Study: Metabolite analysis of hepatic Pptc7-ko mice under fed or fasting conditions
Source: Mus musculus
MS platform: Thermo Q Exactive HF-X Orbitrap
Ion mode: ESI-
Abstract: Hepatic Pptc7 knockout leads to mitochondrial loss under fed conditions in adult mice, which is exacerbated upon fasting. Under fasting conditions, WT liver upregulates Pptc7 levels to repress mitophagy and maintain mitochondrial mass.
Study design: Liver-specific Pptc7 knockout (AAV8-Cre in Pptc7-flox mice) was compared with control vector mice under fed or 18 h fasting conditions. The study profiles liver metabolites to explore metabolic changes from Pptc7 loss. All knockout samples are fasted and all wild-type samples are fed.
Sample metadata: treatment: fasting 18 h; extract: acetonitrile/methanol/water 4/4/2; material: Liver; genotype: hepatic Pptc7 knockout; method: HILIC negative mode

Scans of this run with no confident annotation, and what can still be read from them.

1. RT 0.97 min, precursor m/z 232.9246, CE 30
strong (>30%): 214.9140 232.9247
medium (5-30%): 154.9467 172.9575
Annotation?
Likely inorganic or metal-containing ion. Confidence 0.80.

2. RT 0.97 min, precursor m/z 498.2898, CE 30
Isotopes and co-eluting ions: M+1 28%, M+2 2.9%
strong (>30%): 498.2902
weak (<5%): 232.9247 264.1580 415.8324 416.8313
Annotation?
Ion formula probably C26H44NO6S-.

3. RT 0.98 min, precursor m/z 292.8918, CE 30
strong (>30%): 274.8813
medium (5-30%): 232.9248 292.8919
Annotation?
Likely inorganic or metal-containing ion. This scan alone may not settle the call. Confidence 0.78.

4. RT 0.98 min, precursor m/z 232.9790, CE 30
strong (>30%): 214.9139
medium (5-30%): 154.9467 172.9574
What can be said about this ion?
Likely inorganic or metal-containing ion. Confidence 0.80. The spectrum may be mixed.

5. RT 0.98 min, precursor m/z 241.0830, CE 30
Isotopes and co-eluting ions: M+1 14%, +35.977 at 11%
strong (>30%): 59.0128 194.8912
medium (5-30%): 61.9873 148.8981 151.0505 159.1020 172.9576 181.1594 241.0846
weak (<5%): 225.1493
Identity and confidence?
Tentatively Thymidine, Cc1cn(C2CC(O)C(CO)O2)c(=O)[nH]c1=O (C10H14N2O5, [M-H]-). Class: Pyrimidine nucleosides. Confidence 0.60.
Peak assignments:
  241.0846: C10H13N2O5- (precursor)
  151.0505: C7H7N2O2-
  59.0128: C2H3O2-
Structure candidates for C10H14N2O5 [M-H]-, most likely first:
  60% Thymidine, Cc1cn(C2CC(O)C(CO)O2)c(=O)[nH]c1=O
  3% COc1ccn(C2CC(O)C(CO)O2)c(=O)n1
  37% other

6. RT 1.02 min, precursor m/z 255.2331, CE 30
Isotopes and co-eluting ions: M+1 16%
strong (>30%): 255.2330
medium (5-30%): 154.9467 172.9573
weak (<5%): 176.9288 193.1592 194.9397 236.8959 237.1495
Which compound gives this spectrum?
Ion C16H31O2-, likely [M-H]- of C16H32O2; structure open.

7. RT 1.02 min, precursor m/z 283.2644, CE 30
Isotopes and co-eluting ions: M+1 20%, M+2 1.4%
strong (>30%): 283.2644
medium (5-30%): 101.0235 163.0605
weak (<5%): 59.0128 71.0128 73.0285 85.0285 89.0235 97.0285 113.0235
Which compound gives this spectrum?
Ion C18H35O2-, likely [M-H]- of C18H36O2; structure open.

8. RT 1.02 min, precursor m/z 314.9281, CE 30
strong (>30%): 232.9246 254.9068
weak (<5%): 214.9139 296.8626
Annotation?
Likely inorganic or metal-containing ion. Confidence 0.80.

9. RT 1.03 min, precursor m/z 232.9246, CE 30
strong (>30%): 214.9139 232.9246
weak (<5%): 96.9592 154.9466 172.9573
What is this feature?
Likely inorganic or metal-containing ion. Confidence 0.80.

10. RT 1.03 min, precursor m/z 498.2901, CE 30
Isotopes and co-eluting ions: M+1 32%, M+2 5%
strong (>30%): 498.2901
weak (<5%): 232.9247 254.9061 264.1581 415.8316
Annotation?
Tentatively Taurochenodeoxycholic acid, CC(CCC(=O)NCCS(=O)(=O)O)C1CCC2C3C(O)CC4CC(O)CCC4(C)C3CCC12C or a related isomer (C26H45NO6S, [M-H]-). Confidence 0.57.
Peak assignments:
  498.2901: C26H44NO6S- (precursor)
  264.1581: C15H22NO3-

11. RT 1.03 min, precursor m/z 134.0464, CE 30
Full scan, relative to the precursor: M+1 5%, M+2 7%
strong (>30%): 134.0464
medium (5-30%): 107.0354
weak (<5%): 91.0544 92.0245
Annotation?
[M-H]- of C5H5N5, probably Adenine, Nc1nc[nH]c2ncnc1-2. Confidence 0.74.
Peak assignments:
  134.0464: C5H4N5- (precursor)
  107.0354: C4H3N4-
  92.0245: C4H2N3-
Structure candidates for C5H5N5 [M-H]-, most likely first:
  74% Adenine, Nc1nc[nH]c2ncnc1-2
  7% 1,6-dihydroimidazo[4,5-e][1,2,4]triazepine, C1=NNC=Nc2nc[nH]c21
  5% 2-Aminopurine, Nc1ncc2[nH]cnc2n1
  5% 3H-imidazo[4,5-b]pyrazin-5-amine, Nc1cnc2nc[nH]c2n1
  9% other

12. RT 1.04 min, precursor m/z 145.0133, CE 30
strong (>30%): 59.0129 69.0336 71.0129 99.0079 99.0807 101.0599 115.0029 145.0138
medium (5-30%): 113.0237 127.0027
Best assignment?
Ion formula C5H5O5-; adduct and structure open. Confidence 0.91. The spectrum may be mixed.
Peak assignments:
  145.0138: C5H5O5- (precursor)
  127.0027: C5H3O4-
  115.0029: C4H3O4-
  99.0079: C4H3O3-
  71.0129: C3H3O2-
  59.0129: C2H3O2-

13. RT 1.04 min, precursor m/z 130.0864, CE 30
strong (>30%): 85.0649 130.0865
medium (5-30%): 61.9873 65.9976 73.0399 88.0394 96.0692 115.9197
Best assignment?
Ion formula probably C6H12NO2-. Confidence 0.89. The spectrum may be mixed.
Peak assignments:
  130.0865: C6H12NO2- (precursor)
  88.0394: C3H6NO2-
  85.0649: C5H9O-

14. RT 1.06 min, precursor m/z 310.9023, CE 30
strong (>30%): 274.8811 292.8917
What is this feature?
Likely inorganic or metal-containing ion. This scan alone may not settle the call. Confidence 0.78.

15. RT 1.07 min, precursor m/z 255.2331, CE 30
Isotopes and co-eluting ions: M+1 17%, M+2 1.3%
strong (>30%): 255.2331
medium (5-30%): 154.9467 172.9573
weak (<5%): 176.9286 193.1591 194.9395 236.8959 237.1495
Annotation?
Ion C16H31O2-, likely [M-H]- of C16H32O2; structure open.

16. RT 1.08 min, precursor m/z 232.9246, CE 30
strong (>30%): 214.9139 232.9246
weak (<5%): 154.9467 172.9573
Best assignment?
Likely inorganic or metal-containing ion. Confidence 0.80.

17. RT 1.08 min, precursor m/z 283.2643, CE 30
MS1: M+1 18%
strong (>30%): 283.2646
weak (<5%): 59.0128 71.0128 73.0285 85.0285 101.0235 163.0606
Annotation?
Ion C18H35O2-, likely [M-H]- of C18H36O2; structure open.

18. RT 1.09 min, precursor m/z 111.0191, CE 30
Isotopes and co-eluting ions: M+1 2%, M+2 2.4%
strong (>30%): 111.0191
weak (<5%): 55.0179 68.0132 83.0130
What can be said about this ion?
Likely inorganic or metal-containing ion. This scan alone may not settle the call. Confidence 0.78.

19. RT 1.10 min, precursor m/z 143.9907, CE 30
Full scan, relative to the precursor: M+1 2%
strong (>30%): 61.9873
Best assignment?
Likely inorganic or metal-containing ion. Confidence 0.65.

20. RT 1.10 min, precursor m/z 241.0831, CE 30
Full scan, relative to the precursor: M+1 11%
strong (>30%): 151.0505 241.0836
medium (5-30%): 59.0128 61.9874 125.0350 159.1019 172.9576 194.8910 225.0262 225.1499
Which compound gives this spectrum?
No confident match or formula.

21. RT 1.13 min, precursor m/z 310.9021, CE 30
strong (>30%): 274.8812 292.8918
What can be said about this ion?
Likely inorganic or metal-containing ion. This scan alone may not settle the call. Confidence 0.78.

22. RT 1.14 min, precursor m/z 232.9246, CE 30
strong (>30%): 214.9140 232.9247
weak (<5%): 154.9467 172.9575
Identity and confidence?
Likely inorganic or metal-containing ion. Confidence 0.80.

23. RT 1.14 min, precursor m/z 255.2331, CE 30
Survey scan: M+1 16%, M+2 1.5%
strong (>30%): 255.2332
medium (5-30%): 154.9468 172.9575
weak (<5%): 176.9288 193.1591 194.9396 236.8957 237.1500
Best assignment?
Ion C16H31O2-, likely [M-H]- of C16H32O2; structure open.

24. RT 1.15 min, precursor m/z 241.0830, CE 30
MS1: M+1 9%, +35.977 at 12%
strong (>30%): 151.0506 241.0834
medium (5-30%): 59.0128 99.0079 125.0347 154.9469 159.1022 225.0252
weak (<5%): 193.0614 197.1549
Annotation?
Tentatively Thymidine, Cc1cn(C2CC(O)C(CO)O2)c(=O)[nH]c1=O (C10H14N2O5, [M-H]-). Class: Pyrimidine nucleosides. Confidence 0.68.
Peak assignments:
  241.0834: C10H13N2O5- (precursor)
  193.0614: C9H9N2O3-
  151.0506: C7H7N2O2-
  125.0347: C5H5N2O2-
  99.0079: C4H3O3-
  59.0128: C2H3O2-
Structure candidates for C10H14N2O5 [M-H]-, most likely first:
  68% Thymidine, Cc1cn(C2CC(O)C(CO)O2)c(=O)[nH]c1=O
  32% other

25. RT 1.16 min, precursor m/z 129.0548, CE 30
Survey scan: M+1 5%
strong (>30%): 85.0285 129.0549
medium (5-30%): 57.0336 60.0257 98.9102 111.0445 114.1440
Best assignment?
Ion C6H9O3-, likely [M-H]- of C6H10O3; structure open. Confidence 0.84.
Peak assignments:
  129.0549: C6H9O3- (precursor)
  111.0445: C6H7O2-
  85.0285: C4H5O2-
  57.0336: C3H5O-

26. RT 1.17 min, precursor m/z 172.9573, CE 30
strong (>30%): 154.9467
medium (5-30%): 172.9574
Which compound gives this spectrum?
Likely inorganic or metal-containing ion. Confidence 0.80.

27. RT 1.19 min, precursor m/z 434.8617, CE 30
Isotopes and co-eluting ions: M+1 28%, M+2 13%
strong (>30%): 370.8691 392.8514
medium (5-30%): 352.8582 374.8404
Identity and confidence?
Likely inorganic or metal-containing ion. Confidence 0.80.

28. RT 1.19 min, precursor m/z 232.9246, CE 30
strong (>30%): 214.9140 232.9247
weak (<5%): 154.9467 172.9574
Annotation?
Likely inorganic or metal-containing ion. Confidence 0.80.

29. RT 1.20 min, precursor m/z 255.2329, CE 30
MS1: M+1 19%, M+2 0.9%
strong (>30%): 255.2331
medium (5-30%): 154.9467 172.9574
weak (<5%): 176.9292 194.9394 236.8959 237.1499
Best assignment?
Ion C16H31O2-, likely [M-H]- of C16H32O2; structure open.

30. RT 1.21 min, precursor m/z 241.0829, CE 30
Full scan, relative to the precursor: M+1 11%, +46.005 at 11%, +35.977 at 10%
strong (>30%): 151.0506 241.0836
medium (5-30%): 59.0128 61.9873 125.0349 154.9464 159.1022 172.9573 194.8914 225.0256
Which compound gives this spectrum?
Unknown.

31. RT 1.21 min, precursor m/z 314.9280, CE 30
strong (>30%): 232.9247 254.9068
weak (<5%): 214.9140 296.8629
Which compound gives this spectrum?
Likely inorganic or metal-containing ion. Confidence 0.80.

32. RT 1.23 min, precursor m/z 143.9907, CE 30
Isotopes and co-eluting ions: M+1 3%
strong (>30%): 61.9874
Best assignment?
Reads as salt cluster ion (C2H3NO5Na-). This scan alone may not settle the call. Confidence 0.94.

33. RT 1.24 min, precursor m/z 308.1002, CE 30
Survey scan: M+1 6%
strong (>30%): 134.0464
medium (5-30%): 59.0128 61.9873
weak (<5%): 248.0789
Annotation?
Ion C12H14N5O5-, likely [M-H]- of C12H15N5O5; structure open. Confidence 0.86.
Peak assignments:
  134.0464: C5H4N5-
  59.0128: C2H3O2-
Structure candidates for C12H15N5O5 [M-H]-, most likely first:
  37% CC(=O)OCC1OC(n2cnc3c(N)ncnc32)C(O)C1O
  7% CC(=O)OC1C(CO)OC(n2cnc3c(N)ncnc32)C1O
  5% CC(=O)OC1C(O)C(CO)OC1n1cnc2c(N)ncnc21
  51% other

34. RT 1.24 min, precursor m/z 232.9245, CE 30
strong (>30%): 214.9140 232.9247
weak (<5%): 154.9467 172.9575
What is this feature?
Likely inorganic or metal-containing ion. Confidence 0.80.
